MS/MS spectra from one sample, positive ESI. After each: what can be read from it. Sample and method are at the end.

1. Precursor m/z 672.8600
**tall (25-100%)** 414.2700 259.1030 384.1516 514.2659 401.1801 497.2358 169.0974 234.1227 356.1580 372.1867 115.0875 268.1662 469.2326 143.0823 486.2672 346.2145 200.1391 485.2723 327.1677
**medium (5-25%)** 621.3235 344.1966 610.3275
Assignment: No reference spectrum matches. Formula: undetermined. Fragments with one fitting formula: 169.0974 C8H13N2O2+. tR 3.0 min.

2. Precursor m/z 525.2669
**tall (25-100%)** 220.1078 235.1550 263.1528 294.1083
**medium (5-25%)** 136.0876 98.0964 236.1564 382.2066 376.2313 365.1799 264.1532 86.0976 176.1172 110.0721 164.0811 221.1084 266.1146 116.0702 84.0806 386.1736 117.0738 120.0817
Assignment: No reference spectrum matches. Formula: undetermined. Fragments with one fitting formula: 116.0702 C5H10NO2+, 98.0964 C6H12N+, 84.0806 C5H10N+. tR 3.0 min.

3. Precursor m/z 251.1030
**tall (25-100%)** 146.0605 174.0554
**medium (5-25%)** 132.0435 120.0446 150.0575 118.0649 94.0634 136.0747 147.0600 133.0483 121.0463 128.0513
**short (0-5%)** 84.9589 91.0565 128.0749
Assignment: Ion C12H15N2O4+, likely [M+H]+ of C12H14N2O4; structure open. A better scan would help confirm this. (p = 0.89). tR 3.1 min.
Candidates for C12H14N2O4 [M+H]+, with the chance of each: 15% 2-acetamido-4-(2-aminophenyl)-4-oxobutanoic acid, CC(=O)NC(CC(=O)c1ccccc1N)C(=O)O; 3% 4-(2-acetamidophenyl)-2-amino-4-oxobutanoic acid, CC(=O)Nc1ccccc1C(=O)CC(N)C(=O)O; 82% not listed
Annotated peaks: 174.0554 C10H8NO2+ (C2H7NO2 lost); 146.0605 C9H8NO+ (C3H7NO3 lost); 132.0435 C8H6NO+ (C4H9NO3 lost); 120.0446 C7H6NO+ (C5H9NO3 lost); 118.0649 C8H8N+ (C4H7NO4 lost)

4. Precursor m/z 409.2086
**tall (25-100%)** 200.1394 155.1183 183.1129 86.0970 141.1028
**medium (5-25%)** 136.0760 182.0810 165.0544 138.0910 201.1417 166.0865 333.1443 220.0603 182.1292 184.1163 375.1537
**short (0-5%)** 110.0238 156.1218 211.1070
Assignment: [M+H]+ of C19H28N4O6; a weak lead is Asn-Leu-Tyr, CC(C)CC(NC(=O)C(N)CC(N)=O)C(=O)NC(Cc1ccc(O)cc1)C(=O)O or something close to it. Class: Polypeptides. (p = 0.52). tR 2.8 min.
Candidates for C19H28N4O6 [M+H]+, with the chance of each: 42% Asn-Leu-Tyr, CC(C)CC(NC(=O)C(N)CC(N)=O)C(=O)NC(Cc1ccc(O)cc1)C(=O)O; 10% Asn-Ile-Tyr, CCC(C)C(NC(=O)C(N)CC(N)=O)C(=O)NC(Cc1ccc(O)cc1)C(=O)O; 48% not listed
Annotated peaks: 333.1443 C17H21N2O5+ (C2H8N2O lost); 220.0603 C11H10NO4+ (C8H19N3O2 lost); 211.1070 C10H15N2O3+ (C9H14N2O3 lost); 200.1394 C9H18N3O2+; 183.1129 C9H15N2O2+; 182.1292 C9H16N3O+; 182.0810 C9H12NO3+; 166.0865 C9H12NO2+; 165.0544 C9H9O3+; 155.1183 C8H15N2O+; 141.1028 C7H13N2O+; 138.0910 C8H12NO+; 136.0760 C8H10NO+; 110.0238 C5H4NO2+; 86.0970 C5H12N+

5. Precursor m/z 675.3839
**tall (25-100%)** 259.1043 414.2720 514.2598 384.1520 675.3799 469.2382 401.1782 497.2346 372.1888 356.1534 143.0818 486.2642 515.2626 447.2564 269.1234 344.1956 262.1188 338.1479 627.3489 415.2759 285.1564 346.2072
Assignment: Ion C32H51N8O8+, likely [M+H]+ of C32H50N8O8; structure open. Class: Carboxylic acids and derivatives. A better scan would help confirm this. (p = 0.88). tR 3.0 min.
Candidates for C32H50N8O8 [M+H]+, with the chance of each: 18% CC(NC(=O)C1CCCN1C(=O)C(Cc1ccccc1)NC(=O)C(N)CC(N)=O)C(=O)NC(C(=O)NC(CCCCN)C(=O)O)C(C)C (in silico); 82% not listed
Annotated peaks: 675.3799 C32H51N8O8+ (precursor); 497.2346 C21H33N6O8+ (C11H18N2 lost); 447.2564 C18H35N6O7+; 414.2720 C19H36N5O5+; 401.1782 C15H25N6O7+; 384.1520 C15H22N5O7+; 372.1888 C15H26N5O6+; 356.1534 C9H22N7O8+; 346.2072 C12H26N8O4+•; 269.1234 C10H21O8+; 262.1188 C13H16N3O3+; 143.0818 C6H11N2O2+

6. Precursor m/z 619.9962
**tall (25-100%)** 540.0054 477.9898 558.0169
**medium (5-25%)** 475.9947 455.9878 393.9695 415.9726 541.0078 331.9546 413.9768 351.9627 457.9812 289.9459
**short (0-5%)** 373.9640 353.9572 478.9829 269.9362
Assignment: Likely inorganic or metal-containing ion. (p = 0.80). tR 2.7 min.

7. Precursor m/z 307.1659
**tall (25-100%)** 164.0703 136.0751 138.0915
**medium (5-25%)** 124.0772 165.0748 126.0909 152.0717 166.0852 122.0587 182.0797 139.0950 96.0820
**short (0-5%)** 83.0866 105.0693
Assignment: Ion formula C16H23N2O4+; adduct and structure open. A better scan would help confirm this. (p = 0.91). tR 3.6 min.
Annotated peaks: 164.0703 C9H10NO2+ (C7H13NO2 lost); 138.0915 C8H12NO+ (C8H11NO3 lost); 136.0751 C8H10NO+ (C8H13NO3 lost); 126.0909 C7H12NO+ (C9H11NO3 lost); 105.0693 C8H9+; 83.0866 C6H11+

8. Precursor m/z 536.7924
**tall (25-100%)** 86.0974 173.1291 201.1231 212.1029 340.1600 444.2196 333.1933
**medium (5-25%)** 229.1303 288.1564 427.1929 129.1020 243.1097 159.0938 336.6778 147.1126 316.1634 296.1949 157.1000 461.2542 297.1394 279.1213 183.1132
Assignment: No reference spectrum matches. Formula: undetermined. Fragments with one fitting formula: 147.1126 C6H15N2O2+, 129.1020 C6H13N2O+. tR 3.5 min.

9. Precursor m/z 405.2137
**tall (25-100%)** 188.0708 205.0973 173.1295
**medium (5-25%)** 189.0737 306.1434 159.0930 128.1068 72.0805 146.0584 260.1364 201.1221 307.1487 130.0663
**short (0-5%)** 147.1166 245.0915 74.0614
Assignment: [M+H]+ of C20H28N4O5; probably CC(C)C(N)C(=O)NC(C(=O)NC(Cc1c[nH]c2ccccc12)C(=O)O)C(C)O or a near isomer. (p = 0.73). tR 3.2 min.
Candidates for C20H28N4O5 [M+H]+, with the chance of each: 73% CC(C)C(N)C(=O)NC(C(=O)NC(Cc1c[nH]c2ccccc12)C(=O)O)C(C)O; 27% not listed
Annotated peaks: 245.0915 C13H13N2O3+ (C7H16N2O2 lost); 205.0973 C11H13N2O2+; 188.0708 C11H10NO2+; 173.1295 C8H17N2O2+; 147.1166 C11H15+; 146.0584 C7H6N4+•; 128.1068 C7H14NO+; 72.0805 C4H10N+

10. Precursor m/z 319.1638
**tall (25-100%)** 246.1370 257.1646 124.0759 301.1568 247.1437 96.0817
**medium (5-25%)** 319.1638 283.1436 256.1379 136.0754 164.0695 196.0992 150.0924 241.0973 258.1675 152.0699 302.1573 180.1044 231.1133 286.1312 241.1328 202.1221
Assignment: Tentative composition C17H23N2O4+. (p = 0.69). tR 3.6 min.
Annotated peaks: 319.1638 C17H23N2O4+ (precursor); 286.1312 C16H18N2O3+•; 283.1436 C17H19N2O2+ (2 H2O lost); 257.1646 C16H21N2O+ (CH2O3 lost); 247.1437 C14H19N2O2+ (C3H4O2 lost); 246.1370 C14H18N2O2+•; 241.1328 C15H17N2O+ (C2H6O3 lost); 241.0973 C14H13N2O2+ (C3H10O2 lost); 231.1133 C13H15N2O2+ (C4H8O2 lost); 202.1221 C13H16NO+ (C4H7NO3 lost); 196.0992 C13H12N2+•; 152.0699 C8H10NO2+ (C9H13NO2 lost); 136.0754 C8H10NO+ (C9H13NO3 lost); 124.0759 C7H10NO+ (C10H13NO3 lost); 96.0817 C6H10N+

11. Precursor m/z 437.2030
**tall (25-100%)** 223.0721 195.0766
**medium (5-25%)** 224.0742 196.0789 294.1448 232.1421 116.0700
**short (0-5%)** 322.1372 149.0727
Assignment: Tentative composition C20H29N4O7+. (p = 0.58). tR 2.8 min.
Annotated peaks: 294.1448 C14H20N3O4+ (C6H9NO3 lost); 223.0721 C10H11N2O4+; 195.0766 C9H11N2O3+; 116.0700 C5H10NO2+

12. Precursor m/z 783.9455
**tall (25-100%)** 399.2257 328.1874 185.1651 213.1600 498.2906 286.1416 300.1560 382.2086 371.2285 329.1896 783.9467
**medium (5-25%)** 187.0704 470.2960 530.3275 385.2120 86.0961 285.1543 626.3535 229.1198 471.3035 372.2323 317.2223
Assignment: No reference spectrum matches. Formula: undetermined. Fragments with one fitting formula: 86.0961 C5H12N+. Commonly read as 86.0961 (leucine or isoleucine immonium), though other structures fit. tR 3.4 min.

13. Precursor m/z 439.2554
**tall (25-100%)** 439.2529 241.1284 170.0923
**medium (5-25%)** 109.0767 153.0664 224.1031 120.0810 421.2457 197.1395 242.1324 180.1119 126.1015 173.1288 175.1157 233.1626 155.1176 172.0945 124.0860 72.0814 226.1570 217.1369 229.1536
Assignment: Ion C21H35N4O6+, likely [M+H]+ of C21H34N4O6; structure open. (p = 0.90). tR 3.5 min.
Annotated peaks: 439.2529 C21H35N4O6+ (precursor); 421.2457 C21H33N4O5+ (H2O lost); 224.1031 C10H14N3O3+; 197.1395 C9H17N4O+; 173.1288 C8H17N2O2+; 170.0923 C7H12N3O2+; 155.1176 C8H15N2O+; 153.0664 C7H9N2O2+; 124.0860 C6H10N3+; 120.0810 C8H10N+; 109.0767 C6H9N2+; 72.0814 C4H10N+

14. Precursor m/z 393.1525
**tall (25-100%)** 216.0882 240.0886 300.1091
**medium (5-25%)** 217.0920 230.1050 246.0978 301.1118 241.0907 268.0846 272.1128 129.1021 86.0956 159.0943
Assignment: Tentatively COC(=O)NC(C(=O)OC)C(O)Cc1c(C)nc2n(C)c3nc[nH]c3c(=O)n12 (C16H20N6O6, [M+H]+). Class: Carboxylic acids and derivatives. (p = 0.64). tR 3.0 min.
Candidates for C16H20N6O6 [M+H]+, with the chance of each: 64% COC(=O)NC(C(=O)OC)C(O)Cc1c(C)nc2n(C)c3nc[nH]c3c(=O)n12; 3% COC(=O)NC(CC(O)c1c(C)nc2n(C)c3nc[nH]c3c(=O)n12)C(=O)OC (in silico); 33% not listed
Annotated peaks: 300.1091 C14H14N5O3+ (C2H7NO3 lost); 272.1128 C12H18NO6+ (C4H3N5 lost); 240.0886 C12H10N5O+ (C4H11NO5 lost); 230.1050 C13H14N2O2+•; 216.0882 C10H10N5O+ (C6H11NO5 lost); 129.1021 C6H13N2O+; 86.0956 C5H12N+

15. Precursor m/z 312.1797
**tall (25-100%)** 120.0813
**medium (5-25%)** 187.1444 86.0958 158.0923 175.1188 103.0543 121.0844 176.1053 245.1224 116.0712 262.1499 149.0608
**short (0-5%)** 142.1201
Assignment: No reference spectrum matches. Ranked ion formulas (unconfirmed): C16H26NO5+ 0.15. Fragments with one fitting formula: 120.0813 C8H10N+, 116.0712 C5H10NO2+, 103.0543 C8H7+, 86.0958 C5H12N+. Commonly read as 120.0813 (phenylalanine immonium), though other structures fit. tR 2.9 min.

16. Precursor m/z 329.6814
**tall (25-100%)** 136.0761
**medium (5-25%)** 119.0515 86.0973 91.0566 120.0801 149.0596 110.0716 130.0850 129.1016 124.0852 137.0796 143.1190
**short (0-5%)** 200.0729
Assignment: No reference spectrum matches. Formula: undetermined. Fragments with one fitting formula: 110.0716 C5H8N3+. tR 2.9 min.

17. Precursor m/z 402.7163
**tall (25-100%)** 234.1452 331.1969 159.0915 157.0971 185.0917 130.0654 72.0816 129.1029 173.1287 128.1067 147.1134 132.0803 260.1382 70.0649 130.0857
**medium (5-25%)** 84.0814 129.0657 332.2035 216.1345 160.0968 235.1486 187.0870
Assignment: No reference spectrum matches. Formula: undetermined. Fragments with one fitting formula: 173.1287 C8H17N2O2+, 159.0915 C10H11N2+, 157.0971 C7H13N2O2+, 147.1134 C6H15N2O2+, 132.0803 C9H10N+, 130.0654 C9H8N+, 129.1029 C6H13N2O+, 129.0657 C5H9N2O2+, 128.1067 C7H14NO+, 84.0814 C5H10N+, 70.0649 C4H8N+. Commonly read as 159.0915 (tryptophan immonium), 130.0654 (indole methylene), 84.0814 (lysine or pipecolate immonium), though other structures fit. tR 2.9 min.

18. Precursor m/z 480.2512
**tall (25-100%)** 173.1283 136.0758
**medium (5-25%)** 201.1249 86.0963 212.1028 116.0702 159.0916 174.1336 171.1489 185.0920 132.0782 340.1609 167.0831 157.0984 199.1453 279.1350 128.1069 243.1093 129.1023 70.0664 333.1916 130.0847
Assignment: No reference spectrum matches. Formula: undetermined. Fragments with one fitting formula: 173.1283 C8H17N2O2+, 159.0916 C10H11N2+, 136.0758 C8H10NO+, 129.1023 C6H13N2O+, 128.1069 C7H14NO+, 116.0702 C5H10NO2+, 86.0963 C5H12N+. Commonly read as 136.0758 (tyrosine immonium), 86.0963 (leucine or isoleucine immonium), though other structures fit. tR 3.0 min.

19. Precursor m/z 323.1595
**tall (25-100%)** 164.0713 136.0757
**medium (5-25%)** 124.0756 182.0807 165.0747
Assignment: Tentative composition C16H23N2O5+. (p = 0.51). tR 3.4 min.
Annotated peaks: 182.0807 C9H12NO3+ (C7H11NO2 lost); 164.0713 C9H10NO2+ (C7H13NO3 lost); 136.0757 C8H10NO+ (C8H13NO4 lost); 124.0756 C7H10NO+ (C9H13NO4 lost)

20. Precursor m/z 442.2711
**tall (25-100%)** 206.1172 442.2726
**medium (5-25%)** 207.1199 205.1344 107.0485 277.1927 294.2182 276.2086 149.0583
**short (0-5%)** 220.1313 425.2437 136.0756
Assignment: Ion C25H36N3O4+, likely [M+H]+ of C25H35N3O4; structure open. Class: Phenols. (p = 0.86). tR 3.3 min.
Candidates for C25H35N3O4 [M+H]+, with the chance of each: 11% NCCCCN(CCCNC(=O)CCc1ccc(O)cc1)C(=O)CCc1ccc(O)cc1 (in silico); 5% O=C(CCc1ccc(O)cc1)NCCCCNCCCNC(=O)CCc1ccc(O)cc1 (in silico); 84% not listed
Annotated peaks: 442.2726 C25H36N3O4+ (precursor); 425.2437 C25H33N2O4+ (NH3 lost); 294.2182 C16H28N3O2+ (C9H8O2 lost); 276.2086 C18H28O2+•; 206.1172 C12H16NO2+; 205.1344 C12H17N2O+; 149.0583 C7H7N3O+•; 136.0756 C8H10NO+; 107.0485 C7H7O+

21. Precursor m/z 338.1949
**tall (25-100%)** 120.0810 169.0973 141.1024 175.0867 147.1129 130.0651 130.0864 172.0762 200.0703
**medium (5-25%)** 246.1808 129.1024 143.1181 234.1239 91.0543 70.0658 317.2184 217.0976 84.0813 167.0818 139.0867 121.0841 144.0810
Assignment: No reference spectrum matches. Formula: undetermined. Fragments with one fitting formula: 147.1129 C6H15N2O2+, 144.0810 C10H10N+, 143.1181 C7H15N2O+, 141.1024 C7H13N2O+, 139.0867 C7H11N2O+, 130.0864 C6H12NO2+, 130.0651 C9H8N+, 129.1024 C6H13N2O+, 120.0810 C8H10N+, 91.0543 C7H7+, 84.0813 C5H10N+, 70.0658 C4H8N+. Commonly read as 130.0651 (indole methylene), 120.0810 (phenylalanine immonium), 91.0543 (benzyl or tropylium), though other structures fit. tR 2.9 min.

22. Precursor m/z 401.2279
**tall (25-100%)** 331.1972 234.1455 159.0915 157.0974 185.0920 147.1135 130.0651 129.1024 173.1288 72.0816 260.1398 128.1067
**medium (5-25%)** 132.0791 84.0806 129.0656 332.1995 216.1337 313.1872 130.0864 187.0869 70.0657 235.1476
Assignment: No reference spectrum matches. Formula: undetermined. Fragments with one fitting formula: 173.1288 C8H17N2O2+, 159.0915 C10H11N2+, 157.0974 C7H13N2O2+, 147.1135 C6H15N2O2+, 130.0864 C6H12NO2+, 130.0651 C9H8N+, 129.1024 C6H13N2O+, 129.0656 C5H9N2O2+, 84.0806 C5H10N+, 70.0657 C4H8N+. Commonly read as 159.0915 (tryptophan immonium), 130.0651 (indole methylene), 84.0806 (lysine or pipecolate immonium), though other structures fit. tR 2.8 min.

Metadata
Sample origin: Acinonyx jubatus
Mass spectrometer: maXis
Sample: extract: 50% methanol; method: C18 UHPLC, maXis Q-TOF, positive mode; treatment: diet transition phase 1; material: feces
Project: SEED - Cheetah diet / livers necrosis study - Ion Identity Networking
Tags: cheetah, liver, diet, food, fecal
MassIVE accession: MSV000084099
